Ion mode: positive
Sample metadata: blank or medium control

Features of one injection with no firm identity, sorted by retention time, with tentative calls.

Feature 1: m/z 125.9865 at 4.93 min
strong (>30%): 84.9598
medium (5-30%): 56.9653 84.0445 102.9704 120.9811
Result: Likely calcium adduct ion: CaC3H4NO2+.

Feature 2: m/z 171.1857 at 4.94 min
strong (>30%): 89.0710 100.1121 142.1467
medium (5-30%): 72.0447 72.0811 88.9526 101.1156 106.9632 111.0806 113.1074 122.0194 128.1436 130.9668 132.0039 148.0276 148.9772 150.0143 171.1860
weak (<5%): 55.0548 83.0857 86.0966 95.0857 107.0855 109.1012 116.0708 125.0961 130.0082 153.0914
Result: C10H23N2+; most likely C10H22N2 as [M+H]+. No structure assigned.
Fragment ions: 72.0811: C4H10N+ (loss of C6H13N); 86.0966: C5H12N+ (loss of C5H11N); 100.1121: C6H14N+ (loss of C4H9N); 113.1074: C6H13N2+ (loss of C4H10); 128.1436: C8H18N+ (loss of C2H5N); 171.1860: C10H23N2+ precursor

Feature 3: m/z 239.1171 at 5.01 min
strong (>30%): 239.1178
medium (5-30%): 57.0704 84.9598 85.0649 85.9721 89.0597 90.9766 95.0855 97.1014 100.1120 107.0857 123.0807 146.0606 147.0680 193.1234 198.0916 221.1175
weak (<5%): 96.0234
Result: Best ion formula, uncertain: C15H15N2O+.
Fragment ions: 57.0704: C4H9+ (loss of C11H6N2O); 85.0649: C5H9O+ (loss of C10H6N2); 95.0855: C7H11+ (loss of C8H4N2O); 107.0857: C8H11+ (loss of C7H4N2O); 123.0807: C8H11O+ (loss of C7H4N2); 146.0606: C9H8NO+ (loss of C6H7N); 147.0680: C9H9NO+•; 198.0916: C13H12NO+ (loss of C2H3N); 239.1178: C15H15N2O+ precursor

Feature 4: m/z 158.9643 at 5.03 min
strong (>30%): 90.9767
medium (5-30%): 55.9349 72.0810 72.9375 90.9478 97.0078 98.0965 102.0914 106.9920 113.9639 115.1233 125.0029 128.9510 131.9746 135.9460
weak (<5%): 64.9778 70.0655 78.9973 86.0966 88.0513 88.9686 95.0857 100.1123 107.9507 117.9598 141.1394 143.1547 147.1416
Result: Likely inorganic or metal-containing ion. This scan alone may not settle the call.

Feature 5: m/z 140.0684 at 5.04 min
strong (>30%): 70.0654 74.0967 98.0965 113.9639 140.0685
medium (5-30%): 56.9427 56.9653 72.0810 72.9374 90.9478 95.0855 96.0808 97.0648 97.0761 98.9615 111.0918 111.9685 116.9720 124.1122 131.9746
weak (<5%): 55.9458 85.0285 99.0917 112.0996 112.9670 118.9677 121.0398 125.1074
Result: Small ions: 72.0810 C4H10N+, 70.0654 C4H8N+. Often a marker: 70.0654 (proline immonium); isomers are possible. No confident formula. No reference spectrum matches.

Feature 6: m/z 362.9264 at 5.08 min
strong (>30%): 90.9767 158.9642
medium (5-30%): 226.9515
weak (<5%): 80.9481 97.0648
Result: Likely salt cluster ion: C5H5O10Na6+.

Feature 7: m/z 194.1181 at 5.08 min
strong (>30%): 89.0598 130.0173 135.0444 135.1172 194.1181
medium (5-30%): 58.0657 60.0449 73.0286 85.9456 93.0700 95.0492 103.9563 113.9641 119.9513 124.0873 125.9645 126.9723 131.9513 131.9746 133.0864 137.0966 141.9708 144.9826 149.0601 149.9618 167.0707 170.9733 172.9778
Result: Best ion formula, uncertain: C11H16NO2+. This scan alone may not settle the call.
Ranked candidates: (3-carboxyphenyl)methyl-trimethylazanium, C[N+](C)(C)Cc1cccc(C(=O)O)c1 as [M]+: 0.21; (4-carboxyphenyl)methyl-trimethylazanium, C[N+](C)(C)Cc1ccc(C(=O)O)cc1 as [M]+: 0.11; 1,3-Benzodioxolylbutanamine, CCC(N)Cc1ccc2c(c1)OCO2 as [M+H]+: 0.05; not listed: 0.63
Fragment ions: 58.0657: C3H8N+ (loss of C8H8O2); 60.0449: C2H6NO+ (loss of C9H10O); 73.0286: C3H5O2+ (loss of C8H11N); 93.0700: C7H9+ (loss of C4H7NO2); 95.0492: C6H7O+ (loss of C5H9NO); 135.0444: C8H7O2+ (loss of C3H9N); 135.1172: C10H15+ (loss of CHNO2); 137.0966: C9H13O+ (loss of C2H3NO); 149.0601: C9H9O2+ (loss of C2H7N); 194.1181: C11H16NO2+ precursor

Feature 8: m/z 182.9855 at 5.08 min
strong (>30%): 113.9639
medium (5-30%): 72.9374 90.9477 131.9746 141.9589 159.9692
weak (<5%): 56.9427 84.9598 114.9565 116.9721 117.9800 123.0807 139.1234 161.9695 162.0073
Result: Likely inorganic or metal-containing ion.

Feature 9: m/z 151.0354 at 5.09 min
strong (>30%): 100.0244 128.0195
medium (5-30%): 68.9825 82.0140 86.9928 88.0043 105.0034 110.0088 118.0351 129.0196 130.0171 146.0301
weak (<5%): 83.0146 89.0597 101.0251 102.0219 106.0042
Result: Likely magnesium adduct ion: MgC5H7N2O2+.

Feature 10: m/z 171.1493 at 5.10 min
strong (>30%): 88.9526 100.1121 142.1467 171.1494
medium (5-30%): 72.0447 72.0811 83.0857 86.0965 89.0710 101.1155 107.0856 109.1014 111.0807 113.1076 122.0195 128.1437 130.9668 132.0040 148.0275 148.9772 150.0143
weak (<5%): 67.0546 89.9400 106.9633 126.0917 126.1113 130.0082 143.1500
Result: C9H19N2O+; most likely C9H18N2O as [M+H]+. No structure assigned.
Fragment ions: 67.0546: C5H7+ (loss of C4H12N2O); 72.0447: C3H6NO+ (loss of C6H13N); 72.0811: C4H10N+ (loss of C5H9NO); 83.0857: C6H11+ (loss of C3H8N2O); 86.0965: C5H12N+ (loss of C4H7NO); 89.0710: C3H9N2O+ (loss of C6H10); 100.1121: C6H14N+ (loss of C3H5NO); 107.0856: C8H11+ (loss of CH8N2O); 109.1014: C8H13+ (loss of CH6N2O); 111.0807: C7H11O+ (loss of C2H8N2); 113.1076: C6H13N2+ (loss of C3H6O); 126.0917: C7H12NO+ (loss of C2H7N); 128.1437: C8H18N+ (loss of HNCO); 171.1494: C9H19N2O+ precursor

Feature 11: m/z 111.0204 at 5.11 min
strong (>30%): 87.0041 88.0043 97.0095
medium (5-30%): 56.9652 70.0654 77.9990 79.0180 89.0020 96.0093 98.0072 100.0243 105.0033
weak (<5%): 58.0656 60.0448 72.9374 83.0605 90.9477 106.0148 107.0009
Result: No confident formula. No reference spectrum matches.

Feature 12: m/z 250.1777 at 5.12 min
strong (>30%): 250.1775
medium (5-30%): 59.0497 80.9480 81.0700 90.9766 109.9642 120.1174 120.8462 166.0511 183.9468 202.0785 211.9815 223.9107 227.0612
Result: Ion formula C13H25NNaO2+; adduct and structure open. This ion alone may not settle the call.

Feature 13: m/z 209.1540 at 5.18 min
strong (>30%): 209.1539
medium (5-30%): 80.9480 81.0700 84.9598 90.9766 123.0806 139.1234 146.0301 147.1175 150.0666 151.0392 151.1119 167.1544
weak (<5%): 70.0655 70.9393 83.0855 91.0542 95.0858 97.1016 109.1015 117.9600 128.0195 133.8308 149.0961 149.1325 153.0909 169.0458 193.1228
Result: Mass differences fit C4H8 to 153.0909, C2H4O2 to 149.1325. Small ions: 167.1544 C10H19N2+, 151.1119 C10H15O+, 149.1325 C11H17+, 149.0961 C10H13O+, 147.1175 C11H15+, 139.1234 C8H15N2+, 123.0806 C8H11O+, 109.1015 C8H13+, 97.1016 C7H13+, 95.0858 C7H11+, 91.0542 C7H7+, 83.0855 C6H11+, 81.0700 C6H9+. Often a marker: 91.0542 (benzyl or tropylium); isomers are possible. No confident formula. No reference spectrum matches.

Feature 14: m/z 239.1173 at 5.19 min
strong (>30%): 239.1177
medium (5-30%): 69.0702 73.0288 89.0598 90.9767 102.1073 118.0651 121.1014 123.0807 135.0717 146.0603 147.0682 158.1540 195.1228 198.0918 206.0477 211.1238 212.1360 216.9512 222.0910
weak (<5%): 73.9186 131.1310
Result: Best ion formula, uncertain: C15H15N2O+. This scan alone may not settle the call.

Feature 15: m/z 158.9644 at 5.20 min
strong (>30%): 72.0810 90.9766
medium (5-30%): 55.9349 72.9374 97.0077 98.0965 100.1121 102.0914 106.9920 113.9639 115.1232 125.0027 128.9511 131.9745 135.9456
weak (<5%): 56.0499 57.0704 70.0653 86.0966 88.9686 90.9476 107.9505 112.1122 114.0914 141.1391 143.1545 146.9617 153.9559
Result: Likely inorganic or metal-containing ion. This scan alone may not settle the call.

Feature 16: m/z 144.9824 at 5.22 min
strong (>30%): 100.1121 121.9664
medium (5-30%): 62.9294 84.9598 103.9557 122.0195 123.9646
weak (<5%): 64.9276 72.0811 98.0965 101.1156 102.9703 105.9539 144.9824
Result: Likely inorganic or metal-containing ion.

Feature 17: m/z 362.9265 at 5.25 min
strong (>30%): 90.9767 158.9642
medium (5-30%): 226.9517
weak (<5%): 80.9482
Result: Likely salt cluster ion: C5H5O10Na6+.

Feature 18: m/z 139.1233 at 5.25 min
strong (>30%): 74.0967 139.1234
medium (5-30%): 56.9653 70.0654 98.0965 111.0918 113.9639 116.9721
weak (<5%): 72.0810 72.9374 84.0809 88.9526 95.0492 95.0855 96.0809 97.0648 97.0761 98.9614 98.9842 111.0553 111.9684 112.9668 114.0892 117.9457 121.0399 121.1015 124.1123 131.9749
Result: Best ion formula, uncertain: C8H15N2+. The call may need more than this one scan.
Fragment ions: 70.0654: C4H8N+ (loss of C4H7N); 72.0810: C4H10N+ (loss of C4H5N); 74.0967: C4H12N+ (loss of C4H3N); 84.0809: C5H10N+ (loss of C3H5N); 95.0855: C7H11+ (loss of CH4N2); 96.0809: C6H10N+ (loss of C2H5N); 97.0761: C5H9N2+ (loss of C3H6); 98.0965: C6H12N+ (loss of C2H3N); 111.0918: C6H11N2+ (loss of C2H4); 139.1234: C8H15N2+ precursor

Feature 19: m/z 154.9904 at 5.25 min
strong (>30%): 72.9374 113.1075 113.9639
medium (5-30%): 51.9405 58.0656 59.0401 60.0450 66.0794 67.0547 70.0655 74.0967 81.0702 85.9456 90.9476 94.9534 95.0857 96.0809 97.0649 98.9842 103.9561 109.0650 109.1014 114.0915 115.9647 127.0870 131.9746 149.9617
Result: Likely iron adduct ion: FeC4H7N2O+.
